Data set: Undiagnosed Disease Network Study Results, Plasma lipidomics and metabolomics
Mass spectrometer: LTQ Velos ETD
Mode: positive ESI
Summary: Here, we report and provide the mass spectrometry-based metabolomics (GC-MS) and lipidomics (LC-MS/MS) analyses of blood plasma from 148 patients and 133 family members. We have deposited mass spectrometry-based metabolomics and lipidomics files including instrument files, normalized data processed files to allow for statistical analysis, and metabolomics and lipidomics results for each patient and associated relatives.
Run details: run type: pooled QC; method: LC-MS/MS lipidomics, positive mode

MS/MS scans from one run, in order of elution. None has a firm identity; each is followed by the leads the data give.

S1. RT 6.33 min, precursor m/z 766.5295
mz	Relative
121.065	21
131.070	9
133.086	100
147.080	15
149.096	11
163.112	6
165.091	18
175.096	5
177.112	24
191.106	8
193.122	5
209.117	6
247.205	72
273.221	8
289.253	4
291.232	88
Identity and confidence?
[M+NH4]+ of C39H72O13; a weak lead is CCCCCCCCCc1ccc(OCCOCCOCCOCCOCCOCCOCCOCCOCCOCCOCCOCCO)cc1 or something close to it. Likely class: Phenol ethers.
Candidates for C39H72O13 [M+NH4]+, with the chance of each: CCCCCCCCCc1ccc(OCCOCCOCCOCCOCCOCCOCCOCCOCCOCCOCCOCCO)cc1: 0.36; CCC(C)CCC(CC)c1ccc(OCCOCCOCCOCCOCCOCCOCCOCCOCCOCCOCCOCCO)cc1: 0.04; CCCCCCC(C)(C)c1ccc(OCCOCCOCCOCCOCCOCCOCCOCCOCCOCCOCCOCCO)cc1: 0.03; not listed: 0.57
Annotated peaks: m/z 291.232 C19H31O2+; m/z 289.253 C20H33O+; m/z 273.221 C19H29O+; m/z 247.205 C17H27O+; m/z 209.117 C12H17O3+; m/z 193.122 C12H17O2+; m/z 191.106 C12H15O2+; m/z 177.112 C8H17O4+; m/z 175.096 C8H15O4+; m/z 165.091 C10H13O2+; m/z 163.112 C11H15O+; m/z 149.096 C10H13O+; m/z 147.080 C10H11O+; m/z 133.086 C6H13O3+; m/z 131.070 C6H11O3+; m/z 121.065 C8H9O+

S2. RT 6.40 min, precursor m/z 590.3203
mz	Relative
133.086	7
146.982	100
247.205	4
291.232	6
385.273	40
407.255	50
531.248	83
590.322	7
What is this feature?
Likely the lipid LPC 22:6 (C30H50NO7P, [M+Na]+).
Annotated peaks: m/z 590.322 C30H50NNaO7P+ (precursor); m/z 531.248 C27H41NaO7P+ (loss of C3H9N); m/z 385.273 C25H37O3+; m/z 291.232 C19H31O2+; m/z 247.205 C17H27O+; m/z 146.982 C2H5NaO4P+

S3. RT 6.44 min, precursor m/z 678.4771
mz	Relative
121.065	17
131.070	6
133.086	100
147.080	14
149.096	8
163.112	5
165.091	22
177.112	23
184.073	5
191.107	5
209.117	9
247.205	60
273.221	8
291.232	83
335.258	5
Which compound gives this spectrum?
[M+NH4]+ of C35H64O11; a weak lead is CCCCCCCCCc1ccc(OCCOCCOCCOCCOCCOCCOCCOCCOCCOCCO)cc1 or something close to it.
Candidates for C35H64O11 [M+NH4]+, with the chance of each: CCCCCCCCCc1ccc(OCCOCCOCCOCCOCCOCCOCCOCCOCCOCCO)cc1: 0.34; CC(C)CC(C)CC(C)c1ccc(OCCOCCOCCOCCOCCOCCOCCOCCOCCOCCO)cc1: 0.06; CCC(C)CCC(CC)c1ccc(OCCOCCOCCOCCOCCOCCOCCOCCOCCOCCO)cc1: 0.06; CCCCCCC(C)(C)c1ccc(OCCOCCOCCOCCOCCOCCOCCOCCOCCOCCO)cc1: 0.04; CC(C)CCCCCCc1ccc(OCCOCCOCCOCCOCCOCCOCCOCCOCCOCCO)cc1: 0.03; not listed: 0.47
Annotated peaks: m/z 335.258 C21H35O3+; m/z 291.232 C19H31O2+; m/z 273.221 C19H29O+; m/z 247.205 C17H27O+; m/z 209.117 C12H17O3+; m/z 191.107 C12H15O2+; m/z 177.112 C8H17O4+; m/z 165.091 C10H13O2+; m/z 163.112 C11H15O+; m/z 149.096 C10H13O+; m/z 147.080 C10H11O+; m/z 133.086 C6H13O3+; m/z 131.070 C6H11O3+; m/z 121.065 C8H9O+

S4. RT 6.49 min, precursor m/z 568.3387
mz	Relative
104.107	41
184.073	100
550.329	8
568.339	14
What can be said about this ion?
Likely the lipid LPC 22:6 (C30H50NO7P, [M+H]+).
Annotated peaks: m/z 568.339 C30H51NO7P+ (precursor); m/z 550.329 C30H49NO6P+ (loss of H2O); m/z 184.073 C5H15NO4P+; m/z 104.107 C5H14NO+

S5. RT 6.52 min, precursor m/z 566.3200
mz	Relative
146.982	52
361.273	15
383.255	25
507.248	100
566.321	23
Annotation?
Likely the lipid LPC 20:4 (C28H50NO7P, [M+Na]+).
Annotated peaks: m/z 566.321 C28H50NNaO7P+ (precursor); m/z 507.248 C25H41NaO7P+ (loss of C3H9N); m/z 361.273 C23H37O3+; m/z 146.982 C2H5NaO4P+

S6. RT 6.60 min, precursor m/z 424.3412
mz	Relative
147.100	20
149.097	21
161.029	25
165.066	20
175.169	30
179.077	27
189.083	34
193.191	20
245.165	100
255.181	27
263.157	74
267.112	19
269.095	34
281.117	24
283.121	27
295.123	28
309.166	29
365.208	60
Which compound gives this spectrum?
Tentative composition C25H46NO4+. This scan alone may not settle the call.

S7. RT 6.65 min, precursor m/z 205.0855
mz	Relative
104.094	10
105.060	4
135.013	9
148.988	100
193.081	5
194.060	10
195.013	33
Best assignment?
Composition C12H13O3+; not identified further. This scan alone may not settle the call. Much of the strong signal is not assigned to this ion.

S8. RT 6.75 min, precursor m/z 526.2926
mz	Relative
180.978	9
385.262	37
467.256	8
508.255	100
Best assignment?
Tentative composition C27H45NO7P+. This scan alone may not settle the call.

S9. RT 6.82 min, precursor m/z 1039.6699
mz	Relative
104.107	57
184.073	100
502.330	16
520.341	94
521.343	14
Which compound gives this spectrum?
Tentative composition C52H101N2O14P2+. Likely class: Glycerophospholipids.
Annotated peaks: m/z 184.073 C5H15NO4P+; m/z 104.107 C5H14NO+

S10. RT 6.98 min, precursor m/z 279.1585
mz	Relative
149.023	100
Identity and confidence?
[M+H]+ of C16H22O4; a weak lead is Dibutyl phthalate, CCCCOC(=O)c1ccccc1C(=O)OCCCC or something close to it. Likely class: Benzene and substituted derivatives.
Candidates for C16H22O4 [M+H]+, with the chance of each: Dibutyl phthalate, CCCCOC(=O)c1ccccc1C(=O)OCCCC: 0.52; Diisobutyl phthalate, CC(C)COC(=O)c1ccccc1C(=O)OCC(C)C: 0.07; MEHP, CCCCC(CC)COC(=O)c1ccccc1C(=O)O: 0.05; not listed: 0.36
Annotated peaks: m/z 149.023 C8H5O3+ (loss of C8H18O)

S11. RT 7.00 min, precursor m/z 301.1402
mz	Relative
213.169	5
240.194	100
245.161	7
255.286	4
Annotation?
Composition C16H22NaO4+; not identified further. Another ion of the same compound would help confirm this.

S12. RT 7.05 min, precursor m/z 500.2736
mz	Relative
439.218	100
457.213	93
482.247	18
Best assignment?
Composition C23H44NNaO7P+; not identified further. This scan alone may not settle the call. Much of the strong signal is not assigned to this ion.

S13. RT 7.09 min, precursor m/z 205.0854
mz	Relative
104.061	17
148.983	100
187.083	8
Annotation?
Composition C12H13O3+; not identified further. This scan alone may not settle the call. Much of the strong signal is not assigned to this ion.

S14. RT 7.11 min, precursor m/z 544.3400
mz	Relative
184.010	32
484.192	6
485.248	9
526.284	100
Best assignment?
Composition C28H51NO7P+; not identified further. This scan alone may not settle the call. Much of the strong signal is not assigned to this ion.

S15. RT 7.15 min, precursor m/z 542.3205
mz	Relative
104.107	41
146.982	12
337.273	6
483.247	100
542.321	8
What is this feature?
Ion C26H50NNaO7P+, likely [M+Na]+ of C26H50NO7P; structure open. Likely class: Glycerophospholipids.
Annotated peaks: m/z 542.321 C26H50NNaO7P+ (precursor); m/z 483.247 C23H41NaO7P+ (loss of C3H9N); m/z 337.273 C21H37O3+; m/z 146.982 C2H5NaO4P+; m/z 104.107 C5H14NO+

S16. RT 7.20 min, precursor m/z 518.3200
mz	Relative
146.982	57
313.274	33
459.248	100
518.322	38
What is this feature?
Tentatively the lipid LPC 16:0 (C24H50NO7P, [M+Na]+).
Annotated peaks: m/z 518.322 C24H50NNaO7P+ (precursor); m/z 459.248 C21H41NaO7P+ (loss of C3H9N); m/z 313.274 C19H37O3+; m/z 146.982 C2H5NaO4P+

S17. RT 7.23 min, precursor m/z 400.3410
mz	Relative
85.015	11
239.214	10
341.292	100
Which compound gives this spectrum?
Tentative composition C23H46NO4+. This scan alone may not settle the call.

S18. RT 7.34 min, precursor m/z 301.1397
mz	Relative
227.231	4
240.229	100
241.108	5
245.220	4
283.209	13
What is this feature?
Composition C16H22NaO4+; not identified further. Another ion of the same compound would help confirm this.

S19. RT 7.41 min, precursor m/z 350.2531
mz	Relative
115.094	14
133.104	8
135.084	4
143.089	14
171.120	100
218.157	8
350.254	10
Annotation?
Tentative formulas, best first: C18H40NOS2+ 0.10. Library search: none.

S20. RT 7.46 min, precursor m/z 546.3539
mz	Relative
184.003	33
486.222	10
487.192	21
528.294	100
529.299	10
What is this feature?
Composition C28H53NO7P+; not identified further. This scan alone may not settle the call. Much of the strong signal is not assigned to this ion.

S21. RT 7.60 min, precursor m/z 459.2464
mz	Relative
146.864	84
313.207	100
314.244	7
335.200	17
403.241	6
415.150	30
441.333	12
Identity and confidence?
Tentative composition C21H41NaO7P+. This scan alone may not settle the call.

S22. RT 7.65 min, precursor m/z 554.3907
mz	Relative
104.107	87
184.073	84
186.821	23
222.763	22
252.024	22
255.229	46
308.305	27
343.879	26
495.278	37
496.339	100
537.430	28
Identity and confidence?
Tentative composition C26H57N3O7P+. This scan alone may not settle the call.
Annotated peaks: m/z 496.339 C24H51NO7P+ (loss of C2H6N2); m/z 308.305 C19H38N3+; m/z 184.073 C5H15NO4P+; m/z 104.107 C5H14NO+

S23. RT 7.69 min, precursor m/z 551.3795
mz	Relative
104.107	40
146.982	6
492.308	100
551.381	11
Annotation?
Neutral losses: C3H9N to 492.308. By mass alone: 104.107 C5H14NO+. Possible markers: 104.107 (choline). No formula scored well. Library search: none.

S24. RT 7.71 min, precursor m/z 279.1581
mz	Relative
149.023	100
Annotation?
[M+H]+ of C16H22O4; a weak lead is Dibutyl phthalate, CCCCOC(=O)c1ccccc1C(=O)OCCCC or something close to it. Likely class: Benzene and substituted derivatives.
Candidates for C16H22O4 [M+H]+, with the chance of each: Dibutyl phthalate, CCCCOC(=O)c1ccccc1C(=O)OCCCC: 0.52; Diisobutyl phthalate, CC(C)COC(=O)c1ccccc1C(=O)OCC(C)C: 0.07; MEHP, CCCCC(CC)COC(=O)c1ccccc1C(=O)O: 0.05; not listed: 0.36
Annotated peaks: m/z 149.023 C8H5O3+ (loss of C8H18O)

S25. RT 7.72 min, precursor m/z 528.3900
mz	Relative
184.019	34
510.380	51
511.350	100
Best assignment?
Tentative composition C29H54NO7+. This scan alone may not settle the call.
